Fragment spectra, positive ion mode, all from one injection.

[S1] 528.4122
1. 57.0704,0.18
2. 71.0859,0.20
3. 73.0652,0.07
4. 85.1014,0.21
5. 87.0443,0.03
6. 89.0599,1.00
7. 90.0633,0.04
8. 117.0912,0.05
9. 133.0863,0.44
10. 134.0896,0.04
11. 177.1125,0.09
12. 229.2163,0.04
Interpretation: Likely CCCCCCCCCCOCCOCCOCCOCCOCCOCCOCCOCCO or a close isomer (C26H54O9, [M+NH4]+). It comes off at 322 s.
Chance of each structure for C26H54O9 [M+NH4]+: 0.71 CCCCCCCCCCOCCOCCOCCOCCOCCOCCOCCOCCO; 0.29 something else
Assigned peaks: m/z 177.1125 C8H17O4+; m/z 133.0863 C6H13O3+; m/z 117.0912 C6H13O2+; m/z 89.0599 C4H9O2+; m/z 85.1014 C6H13+; m/z 73.0652 C4H9O+; m/z 71.0859 C5H11+; m/z 57.0704 C4H9+

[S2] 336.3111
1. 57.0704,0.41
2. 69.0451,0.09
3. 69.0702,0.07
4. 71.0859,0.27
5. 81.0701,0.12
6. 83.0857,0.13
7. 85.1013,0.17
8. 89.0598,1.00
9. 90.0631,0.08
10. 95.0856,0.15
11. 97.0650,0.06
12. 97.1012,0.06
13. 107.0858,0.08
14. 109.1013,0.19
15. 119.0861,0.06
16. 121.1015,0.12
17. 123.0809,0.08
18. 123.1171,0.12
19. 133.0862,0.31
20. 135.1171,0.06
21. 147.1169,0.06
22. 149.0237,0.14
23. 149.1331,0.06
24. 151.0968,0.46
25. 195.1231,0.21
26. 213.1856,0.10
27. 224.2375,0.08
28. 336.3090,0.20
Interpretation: Likely Triethylene Glycol Monododecyl Ether, CCCCCCCCCCCCOCCOCCOCCO or a close isomer (C18H38O4, [M+NH4]+). It comes off at 323 s.
Chance of each structure for C18H38O4 [M+NH4]+: 0.72 Triethylene Glycol Monododecyl Ether, CCCCCCCCCCCCOCCOCCOCCO; 0.03 2-[2-[2-(10-methylundecoxy)ethoxy]ethoxy]ethanol, CC(C)CCCCCCCCCOCCOCCOCCO; 0.25 something else
Assigned peaks: m/z 336.3090 C18H42NO4+ precursor; m/z 224.2375 C15H30N+; m/z 151.0968 C6H15O4+; m/z 149.1331 C11H17+; m/z 147.1169 C11H15+; m/z 135.1171 C10H15+; m/z 123.1171 C9H15+; m/z 123.0809 C8H11O+; m/z 121.1015 C9H13+; m/z 119.0861 C9H11+; m/z 109.1013 C8H13+; m/z 107.0858 C8H11+; m/z 97.1012 C7H13+; m/z 97.0650 C6H9O+; m/z 95.0856 C7H11+; m/z 85.1013 C6H13+; m/z 83.0857 C6H11+; m/z 81.0701 C6H9+; m/z 71.0859 C5H11+; m/z 69.0702 C5H9+; m/z 57.0704 C4H9+

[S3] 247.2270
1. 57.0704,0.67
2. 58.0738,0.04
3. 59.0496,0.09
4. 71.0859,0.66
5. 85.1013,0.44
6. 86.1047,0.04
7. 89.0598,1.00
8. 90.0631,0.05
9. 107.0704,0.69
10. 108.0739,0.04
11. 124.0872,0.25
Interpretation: [M+H]+ of C14H30O3; a weak lead is 2-(2-decoxyethoxy)ethanol, CCCCCCCCCCOCCOCCO or something close to it. It comes off at 323 s.
Chance of each structure for C14H30O3 [M+H]+: 0.69 2-(2-decoxyethoxy)ethanol, CCCCCCCCCCOCCOCCO; 0.31 something else
Assigned peaks: m/z 107.0704 C4H11O3+; m/z 85.1013 C6H13+; m/z 71.0859 C5H11+; m/z 59.0496 C3H7O+; m/z 57.0704 C4H9+

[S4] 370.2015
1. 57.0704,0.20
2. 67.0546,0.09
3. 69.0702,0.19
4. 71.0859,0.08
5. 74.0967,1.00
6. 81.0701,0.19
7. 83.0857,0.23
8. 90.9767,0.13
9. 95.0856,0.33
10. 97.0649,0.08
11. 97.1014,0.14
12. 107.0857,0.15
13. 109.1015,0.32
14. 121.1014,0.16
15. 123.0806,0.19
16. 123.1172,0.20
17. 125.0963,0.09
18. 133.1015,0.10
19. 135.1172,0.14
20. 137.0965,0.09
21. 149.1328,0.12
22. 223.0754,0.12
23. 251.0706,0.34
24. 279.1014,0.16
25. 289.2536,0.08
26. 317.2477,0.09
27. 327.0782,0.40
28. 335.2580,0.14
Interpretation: Composition C22H28NO4+; not identified further. A better scan would help confirm this. It comes off at 324 s.
Assigned peaks: m/z 223.0754 C15H11O2+; m/z 149.1328 C11H17+; m/z 137.0965 C9H13O+; m/z 135.1172 C10H15+; m/z 133.1015 C10H13+; m/z 125.0963 C8H13O+; m/z 123.1172 C9H15+; m/z 123.0806 C8H11O+; m/z 121.1014 C9H13+; m/z 109.1015 C8H13+; m/z 107.0857 C8H11+; m/z 97.1014 C7H13+; m/z 97.0649 C6H9O+; m/z 95.0856 C7H11+; m/z 83.0857 C6H11+; m/z 81.0701 C6H9+; m/z 71.0859 C5H11+; m/z 69.0702 C5H9+; m/z 67.0546 C5H7+; m/z 57.0704 C4H9+

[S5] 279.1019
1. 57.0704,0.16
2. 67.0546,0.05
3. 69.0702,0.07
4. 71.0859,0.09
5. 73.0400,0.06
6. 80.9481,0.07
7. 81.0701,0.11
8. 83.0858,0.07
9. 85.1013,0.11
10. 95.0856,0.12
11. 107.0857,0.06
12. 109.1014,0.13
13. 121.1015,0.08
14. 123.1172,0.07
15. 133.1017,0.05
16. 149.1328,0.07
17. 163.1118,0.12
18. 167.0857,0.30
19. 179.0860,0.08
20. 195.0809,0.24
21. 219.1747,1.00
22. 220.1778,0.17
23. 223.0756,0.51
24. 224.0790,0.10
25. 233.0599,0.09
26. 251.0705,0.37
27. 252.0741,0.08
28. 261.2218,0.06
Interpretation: Likely formula C18H14O3 ([M+H]+, ion C18H15O3+). It comes off at 325 s.

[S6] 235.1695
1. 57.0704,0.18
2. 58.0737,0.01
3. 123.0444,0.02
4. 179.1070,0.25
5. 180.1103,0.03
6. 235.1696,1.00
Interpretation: Likely 3,5-Ditert-butyl-4-hydroxybenzaldehyde, CC(C)(C)c1cc(C=O)cc(C(C)(C)C)c1O (C15H22O2, [M+H]+). It comes off at 325 s.
Chance of each structure for C15H22O2 [M+H]+: 0.88 3,5-Ditert-butyl-4-hydroxybenzaldehyde, CC(C)(C)c1cc(C=O)cc(C(C)(C)C)c1O; 0.06 3,5-Di-tert-butylsalicylaldehyde, CC(C)(C)c1cc(C=O)c(O)c(C(C)(C)C)c1; 0.06 something else
Assigned peaks: m/z 235.1696 C15H23O2+ precursor; m/z 179.1070 C11H15O2+; m/z 123.0444 C7H7O2+; m/z 57.0704 C4H9+

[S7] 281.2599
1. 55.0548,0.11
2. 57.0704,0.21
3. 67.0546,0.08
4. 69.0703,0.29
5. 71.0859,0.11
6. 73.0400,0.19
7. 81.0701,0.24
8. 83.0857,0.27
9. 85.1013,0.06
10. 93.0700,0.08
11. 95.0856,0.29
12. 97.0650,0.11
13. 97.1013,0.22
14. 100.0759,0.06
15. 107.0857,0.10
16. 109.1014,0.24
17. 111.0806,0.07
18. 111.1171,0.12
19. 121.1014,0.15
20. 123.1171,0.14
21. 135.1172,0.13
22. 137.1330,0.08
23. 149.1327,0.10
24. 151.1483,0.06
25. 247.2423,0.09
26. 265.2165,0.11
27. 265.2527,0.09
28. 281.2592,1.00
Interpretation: Best ion formula, uncertain: C17H33N2O+. Another ion of the same compound would help confirm this. It comes off at 326 s.
Assigned peaks: m/z 281.2592 C17H33N2O+ precursor; m/z 151.1483 C11H19+; m/z 149.1327 C11H17+; m/z 137.1330 C10H17+; m/z 135.1172 C10H15+; m/z 123.1171 C9H15+; m/z 121.1014 C9H13+; m/z 111.1171 C8H15+; m/z 111.0806 C7H11O+; m/z 109.1014 C8H13+; m/z 107.0857 C8H11+; m/z 100.0759 C5H10NO+; m/z 97.1013 C7H13+; m/z 97.0650 C6H9O+; m/z 95.0856 C7H11+; m/z 93.0700 C7H9+; m/z 85.1013 C6H13+; m/z 83.0857 C6H11+; m/z 81.0701 C6H9+; m/z 73.0400 C2H5N2O+; m/z 71.0859 C5H11+; m/z 69.0703 C5H9+; m/z 67.0546 C5H7+; m/z 57.0704 C4H9+; m/z 55.0548 C4H7+

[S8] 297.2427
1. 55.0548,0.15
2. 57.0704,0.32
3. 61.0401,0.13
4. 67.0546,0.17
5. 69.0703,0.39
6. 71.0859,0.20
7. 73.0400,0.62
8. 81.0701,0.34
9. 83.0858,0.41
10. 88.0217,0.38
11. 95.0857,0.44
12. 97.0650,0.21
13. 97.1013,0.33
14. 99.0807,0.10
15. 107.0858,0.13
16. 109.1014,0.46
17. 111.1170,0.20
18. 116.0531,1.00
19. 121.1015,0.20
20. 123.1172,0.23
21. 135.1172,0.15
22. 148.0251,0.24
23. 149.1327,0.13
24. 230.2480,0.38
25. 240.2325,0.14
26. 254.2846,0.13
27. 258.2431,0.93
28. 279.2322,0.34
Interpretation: Composition C18H33O3+; not identified further. It comes off at 326 s.
Assigned peaks: m/z 279.2322 C18H31O2+; m/z 149.1327 C11H17+; m/z 135.1172 C10H15+; m/z 123.1172 C9H15+; m/z 121.1015 C9H13+; m/z 111.1170 C8H15+; m/z 109.1014 C8H13+; m/z 107.0858 C8H11+; m/z 99.0807 C6H11O+; m/z 97.1013 C7H13+; m/z 97.0650 C6H9O+; m/z 95.0857 C7H11+; m/z 83.0858 C6H11+; m/z 81.0701 C6H9+; m/z 71.0859 C5H11+; m/z 69.0703 C5H9+; m/z 67.0546 C5H7+; m/z 57.0704 C4H9+; m/z 55.0548 C4H7+

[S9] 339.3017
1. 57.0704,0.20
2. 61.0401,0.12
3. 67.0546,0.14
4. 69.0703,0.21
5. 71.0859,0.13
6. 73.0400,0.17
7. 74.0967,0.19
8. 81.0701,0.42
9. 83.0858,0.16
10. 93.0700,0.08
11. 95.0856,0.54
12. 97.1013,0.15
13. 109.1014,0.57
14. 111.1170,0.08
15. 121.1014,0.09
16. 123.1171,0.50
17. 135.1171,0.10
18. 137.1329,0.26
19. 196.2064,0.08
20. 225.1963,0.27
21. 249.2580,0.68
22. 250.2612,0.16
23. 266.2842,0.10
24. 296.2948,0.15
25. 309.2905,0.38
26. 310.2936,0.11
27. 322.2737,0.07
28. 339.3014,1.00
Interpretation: Losses from the precursor: CH2O to 309.2905. Tentative formulas, best first: C20H39N2O2+ (93% of fragment height). If C20H39N2O2+: peaks explained: 322.2737 C20H36NO2+, 309.2905 C19H37N2O+, 296.2948 C19H38NO+, 266.2842 C18H36N+, 249.2580 C18H33+, 225.1963 C13H25N2O+, 196.2064 C13H26N+, 137.1329 C10H17+, 135.1171 C10H15+, 123.1171 C9H15+, 121.1014 C9H13+, 111.1170 C8H15+, 109.1014 C8H13+, 97.1013 C7H13+, 95.0856 C7H11+, 93.0700 C7H9+, 83.0858 C6H11+, 81.0701 C6H9+, 74.0967 C4H12N+, 73.0400 C2H5N2O+, 71.0859 C5H11+, 69.0703 C5H9+, 67.0546 C5H7+, 57.0704 C4H9+. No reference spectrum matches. It comes off at 327 s.

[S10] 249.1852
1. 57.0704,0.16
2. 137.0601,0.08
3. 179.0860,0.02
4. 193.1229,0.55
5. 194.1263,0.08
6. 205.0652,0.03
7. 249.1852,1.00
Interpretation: Likely 3',5'-Bis(tert-butyl)-4'-hydroxyacetophenone, CC(=O)c1cc(C(C)(C)C)c(O)c(C(C)(C)C)c1 (C16H24O2, [M+H]+). It comes off at 327 s.
Chance of each structure for C16H24O2 [M+H]+: 0.75 3',5'-Bis(tert-butyl)-4'-hydroxyacetophenone, CC(=O)c1cc(C(C)(C)C)c(O)c(C(C)(C)C)c1; 0.03 1-(3,5-ditert-butyl-2-hydroxyphenyl)ethanone, CC(=O)c1cc(C(C)(C)C)cc(C(C)(C)C)c1O; 0.03 7-tert-butyl-2,2,8-trimethyl-3,4-dihydrochromen-6-ol, Cc1c2c(cc(O)c1C(C)(C)C)CCC(C)(C)O2; 0.19 something else
Assigned peaks: m/z 249.1852 C16H25O2+ precursor; m/z 193.1229 C12H17O2+; m/z 137.0601 C8H9O2+; m/z 57.0704 C4H9+

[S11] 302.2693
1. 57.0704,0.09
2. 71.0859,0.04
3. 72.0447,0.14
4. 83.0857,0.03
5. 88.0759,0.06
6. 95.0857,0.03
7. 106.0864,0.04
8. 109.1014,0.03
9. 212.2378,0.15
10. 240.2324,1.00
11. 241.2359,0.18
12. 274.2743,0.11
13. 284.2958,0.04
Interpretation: Likely formula C17H35NO3 ([M+H]+, ion C17H36NO3+). It comes off at 327 s.
Assigned peaks: m/z 274.2743 C16H36NO2+; m/z 240.2324 C15H30NO+; m/z 212.2378 C14H30N+; m/z 106.0864 C4H12NO2+; m/z 88.0759 C4H10NO+; m/z 72.0447 C3H6NO+; m/z 71.0859 C5H11+; m/z 57.0704 C4H9+

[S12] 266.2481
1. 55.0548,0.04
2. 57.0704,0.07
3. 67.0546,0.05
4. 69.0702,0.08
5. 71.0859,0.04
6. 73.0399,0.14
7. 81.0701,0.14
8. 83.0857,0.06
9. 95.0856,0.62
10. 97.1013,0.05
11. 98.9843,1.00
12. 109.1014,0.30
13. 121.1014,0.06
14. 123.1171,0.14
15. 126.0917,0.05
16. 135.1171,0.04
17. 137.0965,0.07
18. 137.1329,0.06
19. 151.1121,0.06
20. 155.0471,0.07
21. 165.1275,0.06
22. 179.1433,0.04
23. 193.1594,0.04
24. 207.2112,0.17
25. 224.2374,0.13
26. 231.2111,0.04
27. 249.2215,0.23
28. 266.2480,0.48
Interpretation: Losses from the precursor: NH3 to 249.2215, C2H2O to 224.2374. By mass alone: 151.1121 C10H15O+, 137.1329 C10H17+, 137.0965 C9H13O+, 123.1171 C9H15+, 121.1014 C9H13+, 109.1014 C8H13+, 95.0856 C7H11+, 83.0857 C6H11+, 81.0701 C6H9+, 69.0702 C5H9+, 67.0546 C5H7+, 57.0704 C4H9+. No confident formula. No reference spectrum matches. It comes off at 328 s.

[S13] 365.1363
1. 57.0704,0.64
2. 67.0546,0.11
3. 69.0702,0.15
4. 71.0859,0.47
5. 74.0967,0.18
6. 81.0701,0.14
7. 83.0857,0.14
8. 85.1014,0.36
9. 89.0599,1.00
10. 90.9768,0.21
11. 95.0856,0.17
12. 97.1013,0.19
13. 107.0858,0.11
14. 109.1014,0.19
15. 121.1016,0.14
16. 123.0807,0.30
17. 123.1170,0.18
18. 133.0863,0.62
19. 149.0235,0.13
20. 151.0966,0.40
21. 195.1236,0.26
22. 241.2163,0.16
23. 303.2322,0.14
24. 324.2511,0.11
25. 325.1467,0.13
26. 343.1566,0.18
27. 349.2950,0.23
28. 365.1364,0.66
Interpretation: [M+Na]+ of C20H22O5; a weak lead is Di(propylene glycol) dibenzoate, CC(COCC(C)OC(=O)c1ccccc1)OC(=O)c1ccccc1 or something close to it. Another ion of the same compound would help confirm this. It comes off at 329 s.
Assigned peaks: m/z 365.1364 C20H22NaO5+ precursor; m/z 151.0966 C6H15O4+; m/z 149.0235 C8H5O3+; m/z 123.1170 C9H15+; m/z 123.0807 C8H11O+; m/z 121.1016 C9H13+; m/z 109.1014 C8H13+; m/z 107.0858 C8H11+; m/z 97.1013 C7H13+; m/z 95.0856 C7H11+; m/z 85.1014 C6H13+; m/z 83.0857 C6H11+; m/z 81.0701 C6H9+; m/z 71.0859 C5H11+; m/z 69.0702 C5H9+; m/z 67.0546 C5H7+; m/z 57.0704 C4H9+

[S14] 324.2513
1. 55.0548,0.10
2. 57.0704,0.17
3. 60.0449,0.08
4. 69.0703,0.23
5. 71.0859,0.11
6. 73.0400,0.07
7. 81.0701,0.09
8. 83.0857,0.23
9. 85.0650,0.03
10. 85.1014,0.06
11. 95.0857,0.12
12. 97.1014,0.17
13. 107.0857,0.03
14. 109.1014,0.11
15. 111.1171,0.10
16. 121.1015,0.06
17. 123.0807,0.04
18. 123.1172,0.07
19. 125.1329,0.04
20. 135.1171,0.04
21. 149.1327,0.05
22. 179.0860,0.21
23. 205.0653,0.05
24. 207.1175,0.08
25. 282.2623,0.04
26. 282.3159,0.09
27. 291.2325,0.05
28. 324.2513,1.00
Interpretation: Best ion formula, uncertain: C17H35NNaO3+. Another ion of the same compound would help confirm this. It comes off at 330 s.
Assigned peaks: m/z 324.2513 C17H35NNaO3+ precursor; m/z 149.1327 C11H17+; m/z 135.1171 C10H15+; m/z 125.1329 C9H17+; m/z 123.1172 C9H15+; m/z 123.0807 C8H11O+; m/z 121.1015 C9H13+; m/z 111.1171 C8H15+; m/z 109.1014 C8H13+; m/z 107.0857 C8H11+; m/z 97.1014 C7H13+; m/z 95.0857 C7H11+; m/z 85.1014 C6H13+; m/z 85.0650 C5H9O+; m/z 83.0857 C6H11+; m/z 81.0701 C6H9+; m/z 71.0859 C5H11+; m/z 69.0703 C5H9+; m/z 60.0449 C2H6NO+; m/z 57.0704 C4H9+; m/z 55.0548 C4H7+

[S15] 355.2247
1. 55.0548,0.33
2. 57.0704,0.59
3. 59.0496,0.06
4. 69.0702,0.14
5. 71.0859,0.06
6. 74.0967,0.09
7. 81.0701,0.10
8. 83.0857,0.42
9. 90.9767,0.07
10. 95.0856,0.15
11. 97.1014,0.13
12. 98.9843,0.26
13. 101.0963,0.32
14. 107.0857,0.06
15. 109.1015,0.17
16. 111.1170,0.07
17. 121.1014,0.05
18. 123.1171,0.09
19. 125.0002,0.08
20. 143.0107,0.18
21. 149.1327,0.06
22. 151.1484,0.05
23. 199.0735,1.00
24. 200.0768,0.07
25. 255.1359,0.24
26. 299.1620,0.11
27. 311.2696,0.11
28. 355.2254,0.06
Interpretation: Likely formula C16H35O6P ([M+H]+, ion C16H36O6P+). It comes off at 330 s.
Chance of each structure for C16H35O6P [M+H]+: 0.21 CCCCOCCOP(=O)(OCCCC)OCCOCCCC (in silico); 0.79 something else
Assigned peaks: m/z 355.2254 C16H36O6P+ precursor; m/z 299.1620 C12H28O6P+; m/z 255.1359 C10H24O5P+; m/z 199.0735 C6H16O5P+; m/z 151.1484 C11H19+; m/z 149.1327 C11H17+; m/z 143.0107 C2H8O5P+; m/z 125.0002 C2H6O4P+; m/z 123.1171 C9H15+; m/z 121.1014 C9H13+; m/z 111.1170 C8H15+; m/z 109.1015 C8H13+; m/z 107.0857 C8H11+; m/z 101.0963 C6H13O+; m/z 98.9843 H4O4P+; m/z 97.1014 C7H13+; m/z 95.0856 C7H11+; m/z 83.0857 C6H11+; m/z 81.0701 C6H9+; m/z 71.0859 C5H11+; m/z 69.0702 C5H9+; m/z 59.0496 C3H7O+; m/z 57.0704 C4H9+; m/z 55.0548 C4H7+

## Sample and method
Instrument: Q Exactive
Run type: blank
Data set: U19 T1000 Serum Untargeted Metabolomics
Repository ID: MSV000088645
